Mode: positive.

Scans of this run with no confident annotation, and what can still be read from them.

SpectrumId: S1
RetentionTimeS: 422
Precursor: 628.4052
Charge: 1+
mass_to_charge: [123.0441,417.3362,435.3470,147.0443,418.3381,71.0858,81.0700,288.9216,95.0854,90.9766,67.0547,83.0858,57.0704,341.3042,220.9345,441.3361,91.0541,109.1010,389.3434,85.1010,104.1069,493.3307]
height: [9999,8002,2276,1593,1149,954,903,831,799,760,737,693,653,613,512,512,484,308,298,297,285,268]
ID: By mass alone: 123.0441 C7H7O2+, 95.0854 C7H11+, 83.0858 C6H11+, 81.0700 C6H9+, 71.0858 C5H11+, 67.0547 C5H7+, 57.0704 C4H9+.

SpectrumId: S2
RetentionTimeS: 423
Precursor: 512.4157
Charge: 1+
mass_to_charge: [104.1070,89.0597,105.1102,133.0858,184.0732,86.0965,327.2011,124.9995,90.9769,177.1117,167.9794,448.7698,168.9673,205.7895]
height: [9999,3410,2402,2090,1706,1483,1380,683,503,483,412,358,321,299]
ann: [null,"C4H9O2+",null,"C6H13O3+","C9H12O4+•",null,"C14H31O8+ (C12H27N lost)",null,null,"C8H17O4+",null,null,null,null]
ID: Ion formula C26H58NO8+; adduct and structure open. This scan alone may not settle the call.

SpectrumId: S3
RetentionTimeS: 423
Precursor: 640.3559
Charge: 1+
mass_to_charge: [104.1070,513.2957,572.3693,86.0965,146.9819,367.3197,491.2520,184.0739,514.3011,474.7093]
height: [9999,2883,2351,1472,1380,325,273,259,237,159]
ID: By mass alone: 104.1070 C5H14NO+, 86.0965 C5H12N+. Commonly read as 104.1070 (choline), though other structures fit.

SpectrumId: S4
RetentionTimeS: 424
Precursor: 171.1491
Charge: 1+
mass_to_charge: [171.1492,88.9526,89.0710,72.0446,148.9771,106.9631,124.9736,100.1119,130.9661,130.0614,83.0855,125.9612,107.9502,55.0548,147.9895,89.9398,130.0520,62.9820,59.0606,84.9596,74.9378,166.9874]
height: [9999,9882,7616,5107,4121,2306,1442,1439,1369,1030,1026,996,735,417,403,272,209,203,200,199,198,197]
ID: Ion C9H19N2O+, likely [M+H]+ of C9H18N2O; structure open.

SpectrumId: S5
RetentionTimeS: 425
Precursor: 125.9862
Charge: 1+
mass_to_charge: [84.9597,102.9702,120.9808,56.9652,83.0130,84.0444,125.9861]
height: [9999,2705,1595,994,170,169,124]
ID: Probably not a sample metabolite as such: calcium adduct ion, CaC3H4NO2+.

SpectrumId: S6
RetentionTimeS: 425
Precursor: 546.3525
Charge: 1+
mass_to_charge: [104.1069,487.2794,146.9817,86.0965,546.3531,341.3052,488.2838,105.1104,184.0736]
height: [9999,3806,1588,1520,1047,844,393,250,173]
ann: ["C5H14NO+","C23H45NaO7P+ (C3H9N lost)","C2H5NaO4P+","C5H12N+","C26H54NNaO7P+ precursor","C21H41O3+",null,null,null]
ID: Ion C26H54NNaO7P+, likely [M+Na]+ of C26H54NO7P; structure open.

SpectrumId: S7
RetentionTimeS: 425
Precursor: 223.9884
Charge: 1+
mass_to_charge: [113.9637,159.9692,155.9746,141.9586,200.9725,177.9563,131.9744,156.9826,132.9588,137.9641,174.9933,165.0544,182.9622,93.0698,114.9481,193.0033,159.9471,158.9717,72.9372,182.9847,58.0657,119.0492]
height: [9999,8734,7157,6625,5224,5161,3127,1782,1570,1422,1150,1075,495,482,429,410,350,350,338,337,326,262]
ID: Likely inorganic or metal-containing ion.

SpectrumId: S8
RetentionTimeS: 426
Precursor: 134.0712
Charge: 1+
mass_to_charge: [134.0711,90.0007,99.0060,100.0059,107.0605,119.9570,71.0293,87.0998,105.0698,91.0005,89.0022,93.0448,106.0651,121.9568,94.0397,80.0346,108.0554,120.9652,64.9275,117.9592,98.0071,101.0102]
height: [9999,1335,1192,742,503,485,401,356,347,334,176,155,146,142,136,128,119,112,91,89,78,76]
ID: Ion formula C7H8N3+; adduct and structure open. This scan alone may not settle the call.
